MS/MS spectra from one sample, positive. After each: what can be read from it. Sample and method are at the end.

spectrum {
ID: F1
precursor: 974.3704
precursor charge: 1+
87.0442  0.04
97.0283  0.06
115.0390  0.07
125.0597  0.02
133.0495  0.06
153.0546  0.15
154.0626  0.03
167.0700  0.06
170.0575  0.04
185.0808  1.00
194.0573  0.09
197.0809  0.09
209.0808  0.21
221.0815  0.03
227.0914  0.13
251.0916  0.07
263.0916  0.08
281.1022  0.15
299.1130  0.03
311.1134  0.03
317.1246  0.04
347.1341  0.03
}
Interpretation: Tentative composition C40H64NO26+. (p = 0.67). RT 129 s.
Fragment ions: 97.0283 C5H5O2+ | 115.0390 C5H7O3+ | 133.0495 C5H9O4+ | 153.0546 C8H9O3+ | 167.0700 C9H11O3+ | 185.0808 C9H13O4+ | 197.0809 C10H13O4+ | 209.0808 C11H13O4+ | 227.0914 C11H15O5+ | 251.0916 C13H15O5+ | 263.0916 C14H15O5+ | 281.1022 C14H17O6+

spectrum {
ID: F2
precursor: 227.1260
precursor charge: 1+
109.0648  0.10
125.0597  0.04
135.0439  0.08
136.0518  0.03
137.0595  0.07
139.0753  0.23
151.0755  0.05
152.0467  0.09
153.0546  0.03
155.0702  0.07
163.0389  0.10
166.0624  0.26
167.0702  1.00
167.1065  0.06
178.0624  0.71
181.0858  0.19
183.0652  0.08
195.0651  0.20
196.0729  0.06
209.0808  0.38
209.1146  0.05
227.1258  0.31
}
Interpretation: Low-mass fragments fit 155.0702 C8H11O3+, 151.0755 C9H11O2+, 109.0648 C7H9O+. No confident formula. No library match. RT 128 s.

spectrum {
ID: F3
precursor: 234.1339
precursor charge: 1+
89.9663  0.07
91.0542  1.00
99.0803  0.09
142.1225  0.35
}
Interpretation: Tentative composition C10H20NO5+. A better scan would help confirm this. (p = 0.87). RT 131 s.
Fragment ions: 91.0542 C7H7+ | 99.0803 C6H11O+ | 142.1225 C8H16NO+
Chance of each structure for C10H16O5 [M+NH4]+: 3-[5-(1,3-dioxolan-2-yl)oxolan-2-yl]propanoic acid, O=C(O)CCC1CCC(C2OCCO2)O1 (12%) | CC(=O)OC1OC2CCOC2C(O)C1C (3%) | other (85%)

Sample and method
Organism listed for the study: Homo sapiens
Mass spectrometer: Q Exactive
Run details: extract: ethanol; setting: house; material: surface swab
Project: Homechem LCMS data
Keywords: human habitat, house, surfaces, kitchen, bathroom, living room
